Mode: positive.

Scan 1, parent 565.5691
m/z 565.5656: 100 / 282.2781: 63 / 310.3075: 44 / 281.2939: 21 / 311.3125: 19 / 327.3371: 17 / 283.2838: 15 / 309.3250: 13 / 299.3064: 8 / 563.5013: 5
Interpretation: Likely N-[2-(hexadecanoylamino)ethyl]octadecanamide, CCCCCCCCCCCCCCCCCC(=O)NCCNC(=O)CCCCCCCCCCCCCCC or a close isomer (C36H72N2O2, [M+H]+). Class: Fatty Acyls. A better scan would help confirm this. RT = 9.1 min.
Chance of each structure for C36H72N2O2 [M+H]+: N-[2-(hexadecanoylamino)ethyl]octadecanamide, CCCCCCCCCCCCCCCCCC(=O)NCCNC(=O)CCCCCCCCCCCCCCC, p=73% | not listed, p=27%
Assigned peaks: 565.5656: C36H73N2O2+ (precursor) | 327.3371: C20H43N2O+ | 309.3250: C20H41N2+ | 299.3064: C18H39N2O+ | 282.2781: C18H36NO+ | 281.2939: C18H37N2+

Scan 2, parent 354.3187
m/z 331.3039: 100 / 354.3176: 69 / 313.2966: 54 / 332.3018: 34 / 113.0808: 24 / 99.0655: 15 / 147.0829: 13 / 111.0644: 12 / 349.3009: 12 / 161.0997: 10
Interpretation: By mass alone: 99.0655 C3H7N4+. RT = 7.3 min

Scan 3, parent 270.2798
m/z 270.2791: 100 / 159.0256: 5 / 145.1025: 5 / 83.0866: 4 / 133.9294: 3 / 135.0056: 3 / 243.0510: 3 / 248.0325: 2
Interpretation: Ion formula probably C17H36NO+. A better scan would help confirm this. RT = 7.7 min

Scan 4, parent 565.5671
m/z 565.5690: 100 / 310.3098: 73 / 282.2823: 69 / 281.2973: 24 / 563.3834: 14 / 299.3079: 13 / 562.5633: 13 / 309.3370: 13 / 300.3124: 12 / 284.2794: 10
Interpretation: Ion formula probably C36H73N2O2+. RT = 9.0 min

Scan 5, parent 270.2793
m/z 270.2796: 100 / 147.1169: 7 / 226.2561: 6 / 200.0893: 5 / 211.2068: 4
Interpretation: Composition C17H36NO+; not identified further. RT = 7.7 min

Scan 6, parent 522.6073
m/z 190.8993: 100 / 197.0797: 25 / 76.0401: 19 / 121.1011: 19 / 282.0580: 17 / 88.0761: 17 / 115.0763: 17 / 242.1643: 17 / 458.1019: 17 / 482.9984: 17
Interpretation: By mass alone: 121.1011 C9H13+, 88.0761 C4H10NO+, 76.0401 C2H6NO2+. RT = 8.7 min

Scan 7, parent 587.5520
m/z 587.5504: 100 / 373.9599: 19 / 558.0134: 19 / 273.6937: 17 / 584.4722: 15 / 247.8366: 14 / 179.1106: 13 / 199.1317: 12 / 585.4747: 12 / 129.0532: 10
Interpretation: Ion formula probably C36H72N2NaO2+. This ion alone may not settle the call. Some main peaks are unassigned, so the spectrum may be mixed. RT = 9.0 min

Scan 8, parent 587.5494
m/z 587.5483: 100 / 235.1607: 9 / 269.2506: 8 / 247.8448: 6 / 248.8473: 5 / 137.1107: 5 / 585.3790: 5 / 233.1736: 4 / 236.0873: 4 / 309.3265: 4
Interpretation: Composition C36H72N2NaO2+; not identified further. This ion alone may not settle the call. RT = 9.1 min

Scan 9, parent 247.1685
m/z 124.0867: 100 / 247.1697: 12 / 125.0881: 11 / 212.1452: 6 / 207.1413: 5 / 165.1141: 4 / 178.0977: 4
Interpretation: Ion formula probably C16H23O2+. A better scan would help confirm this. Some main peaks are unassigned, so the spectrum may be mixed. RT = 7.6 min

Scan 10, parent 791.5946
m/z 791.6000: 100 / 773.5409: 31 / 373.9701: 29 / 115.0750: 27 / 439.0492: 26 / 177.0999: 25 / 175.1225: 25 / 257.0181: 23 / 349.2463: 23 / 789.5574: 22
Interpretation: Ion formula probably C42H84N2O9P+. A better scan would help confirm this. RT = 5.9 min

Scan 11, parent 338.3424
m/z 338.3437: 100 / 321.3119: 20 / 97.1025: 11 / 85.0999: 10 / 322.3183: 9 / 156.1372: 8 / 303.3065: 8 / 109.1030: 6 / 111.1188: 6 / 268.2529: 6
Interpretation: Unassigned. RT = 8.4 min

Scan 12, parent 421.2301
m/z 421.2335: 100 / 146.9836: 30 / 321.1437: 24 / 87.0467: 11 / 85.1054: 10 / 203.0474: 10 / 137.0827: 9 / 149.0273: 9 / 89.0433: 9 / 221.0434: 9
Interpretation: Composition C18H39NaO7P+; not identified further. A better scan would help confirm this. RT = 8.7 min

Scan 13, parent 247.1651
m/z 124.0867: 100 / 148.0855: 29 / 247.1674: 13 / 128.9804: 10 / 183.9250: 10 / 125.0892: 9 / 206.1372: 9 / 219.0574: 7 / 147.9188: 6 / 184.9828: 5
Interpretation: Ion formula probably C12H19N6+. A better scan would help confirm this. RT = 6.7 min.
Assigned peaks: 247.1674: C12H19N6+ (precursor) | 124.0867: C6H10N3+

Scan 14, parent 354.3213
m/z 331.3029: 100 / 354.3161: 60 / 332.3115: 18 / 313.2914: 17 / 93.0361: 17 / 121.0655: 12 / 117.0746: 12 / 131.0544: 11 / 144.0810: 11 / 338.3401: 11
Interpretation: By mass alone: 144.0810 C10H10N+, 121.0655 C8H9O+. RT = 8.0 min

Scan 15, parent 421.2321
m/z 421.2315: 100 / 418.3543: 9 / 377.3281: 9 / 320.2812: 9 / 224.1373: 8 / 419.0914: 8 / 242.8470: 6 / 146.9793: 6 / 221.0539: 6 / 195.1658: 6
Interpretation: Ion formula probably C18H39NaO7P+. RT = 8.2 min

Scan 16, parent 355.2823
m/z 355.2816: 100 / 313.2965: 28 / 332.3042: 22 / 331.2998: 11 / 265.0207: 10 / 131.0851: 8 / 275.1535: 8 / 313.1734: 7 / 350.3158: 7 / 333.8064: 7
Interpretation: Composition C21H39O4+; not identified further. A better scan would help confirm this. RT = 6.8 min

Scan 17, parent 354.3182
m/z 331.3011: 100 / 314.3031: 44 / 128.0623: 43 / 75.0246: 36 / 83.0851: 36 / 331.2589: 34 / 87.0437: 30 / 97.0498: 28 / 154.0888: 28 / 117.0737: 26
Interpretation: By mass alone: 97.0498 C3H5N4+, 87.0437 C4H7O2+, 83.0851 C6H11+. RT = 6.7 min

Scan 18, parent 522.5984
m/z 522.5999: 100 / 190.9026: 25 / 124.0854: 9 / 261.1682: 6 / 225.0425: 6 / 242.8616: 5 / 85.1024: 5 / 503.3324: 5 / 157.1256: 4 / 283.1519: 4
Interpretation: Ion formula probably C36H76N+. A better scan would help confirm this. RT = 8.9 min

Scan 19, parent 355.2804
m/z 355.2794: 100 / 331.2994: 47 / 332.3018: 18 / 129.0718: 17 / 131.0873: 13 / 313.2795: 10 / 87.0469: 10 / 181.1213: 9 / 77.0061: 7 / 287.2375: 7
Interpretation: Ion formula probably C19H40NaO4+. This ion alone may not settle the call. Some main peaks are unassigned, so the spectrum may be mixed. RT = 6.8 min

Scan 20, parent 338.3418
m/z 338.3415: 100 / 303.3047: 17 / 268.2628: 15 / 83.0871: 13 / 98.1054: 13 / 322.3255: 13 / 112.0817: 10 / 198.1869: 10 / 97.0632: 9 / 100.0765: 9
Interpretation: Ion C22H44NO+, likely [M+H]+ of C22H43NO; structure open. RT = 8.4 min

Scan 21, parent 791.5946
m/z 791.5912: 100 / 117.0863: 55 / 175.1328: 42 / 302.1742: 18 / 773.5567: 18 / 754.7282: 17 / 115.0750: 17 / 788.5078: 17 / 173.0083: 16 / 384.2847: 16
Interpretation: Ion formula probably C42H84N2O9P+. A better scan would help confirm this. RT = 6.0 min

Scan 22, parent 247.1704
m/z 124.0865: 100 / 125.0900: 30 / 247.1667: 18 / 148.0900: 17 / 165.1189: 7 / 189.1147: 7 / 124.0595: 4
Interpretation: Ion formula probably C16H23O2+. A better scan would help confirm this. Some main peaks are unassigned, so the spectrum may be mixed. RT = 8.9 min

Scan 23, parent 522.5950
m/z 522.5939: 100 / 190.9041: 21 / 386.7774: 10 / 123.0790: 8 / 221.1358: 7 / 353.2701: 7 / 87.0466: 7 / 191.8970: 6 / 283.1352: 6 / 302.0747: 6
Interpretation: Ion formula probably C36H76N+. A better scan would help confirm this. RT = 8.7 min

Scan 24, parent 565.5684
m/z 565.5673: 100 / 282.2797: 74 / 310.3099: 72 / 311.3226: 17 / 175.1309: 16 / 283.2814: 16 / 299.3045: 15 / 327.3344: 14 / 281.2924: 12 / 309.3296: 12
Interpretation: Ion formula probably C36H73N2O2+. RT = 9.0 min.
Chance of each structure for C36H72N2O2 [M+H]+: N-[2-(hexadecanoylamino)ethyl]octadecanamide, CCCCCCCCCCCCCCCCCC(=O)NCCNC(=O)CCCCCCCCCCCCCCC, p=22% | N-[4-(hexadecanoylamino)butyl]hexadecanamide, CCCCCCCCCCCCCCCC(=O)NCCCCNC(=O)CCCCCCCCCCCCCCC, p=12% | not listed, p=66%
Assigned peaks: 565.5673: C36H73N2O2+ (precursor) | 327.3344: C20H43N2O+ | 310.3099: C20H40NO+ | 299.3045: C18H39N2O+ | 282.2797: C18H36NO+

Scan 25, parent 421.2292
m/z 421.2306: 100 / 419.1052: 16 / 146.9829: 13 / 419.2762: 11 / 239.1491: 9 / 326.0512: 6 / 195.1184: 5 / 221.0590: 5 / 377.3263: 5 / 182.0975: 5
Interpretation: Composition C18H39NaO7P+; not identified further. A better scan would help confirm this. RT = 8.8 min

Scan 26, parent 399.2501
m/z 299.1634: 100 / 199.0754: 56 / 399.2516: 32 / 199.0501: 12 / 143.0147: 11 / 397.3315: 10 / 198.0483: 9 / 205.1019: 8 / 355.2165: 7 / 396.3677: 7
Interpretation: [M+H]+ of C18H39O7P; best candidate, uncertain: Tri(butoxyethyl)phosphate, CCCCOCCOP(=O)(OCCOCCCC)OCCOCCCC. RT = 8.1 min

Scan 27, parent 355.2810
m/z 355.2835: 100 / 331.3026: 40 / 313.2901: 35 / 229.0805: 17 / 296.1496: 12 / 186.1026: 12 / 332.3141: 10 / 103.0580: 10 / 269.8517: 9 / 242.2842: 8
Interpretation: Ion formula probably C19H40NaO4+. This ion alone may not settle the call. RT = 6.8 min

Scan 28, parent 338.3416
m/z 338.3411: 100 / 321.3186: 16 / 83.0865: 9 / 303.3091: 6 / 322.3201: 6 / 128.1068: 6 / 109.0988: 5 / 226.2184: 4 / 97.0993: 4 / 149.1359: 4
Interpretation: Composition C22H44NO+; not identified further. A better scan would help confirm this. RT = 8.4 min

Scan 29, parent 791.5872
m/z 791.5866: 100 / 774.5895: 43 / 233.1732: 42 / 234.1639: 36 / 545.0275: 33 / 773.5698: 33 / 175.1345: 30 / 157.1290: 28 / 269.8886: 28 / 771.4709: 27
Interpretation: Ion formula probably C42H84N2O9P+. A better scan would help confirm this. RT = 5.9 min

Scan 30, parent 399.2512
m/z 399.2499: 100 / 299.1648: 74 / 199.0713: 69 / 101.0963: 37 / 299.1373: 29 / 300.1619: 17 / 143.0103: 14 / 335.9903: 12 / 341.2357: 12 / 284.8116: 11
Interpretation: Composition C18H40O7P+; not identified further. A better scan would help confirm this. RT = 8.7 min

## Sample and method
Mass spectrometer: maXis
Study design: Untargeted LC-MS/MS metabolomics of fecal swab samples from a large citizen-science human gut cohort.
Sample: run type: blank
Dataset: AmericanGut3K dataset
Keywords: Fecal
